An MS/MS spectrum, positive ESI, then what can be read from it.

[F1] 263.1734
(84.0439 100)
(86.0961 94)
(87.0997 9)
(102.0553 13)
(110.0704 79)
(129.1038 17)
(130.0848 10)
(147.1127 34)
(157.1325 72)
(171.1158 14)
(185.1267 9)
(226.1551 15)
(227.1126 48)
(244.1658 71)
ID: Best ion formula, uncertain: C15H23N2O2+. This scan alone may not settle the call. Observed at 45 s.
Peak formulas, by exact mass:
84.0439 = C4H6NO+
86.0961 = C5H12N+
102.0553 = C4H8NO2+
130.0848 = C6H12NO2+
147.1127 = C6H15N2O2+
157.1325 = C8H17N2O+
171.1158 = C13H15+ loss of C2H8N2O2
185.1267 = C9H17N2O2+ loss of C6H6

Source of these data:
Source given for the study: Escherichia coli
MS platform: maXis 4G
Study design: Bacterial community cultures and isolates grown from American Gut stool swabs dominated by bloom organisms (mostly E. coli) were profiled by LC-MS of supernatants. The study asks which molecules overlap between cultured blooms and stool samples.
Material: culture supernatant
Medium: tryptic soy broth
Extract: solid-phase extraction, methanol eluate
Study: AMG Bloom Attack
Tags: bacteria, cultures, bloom
MassIVE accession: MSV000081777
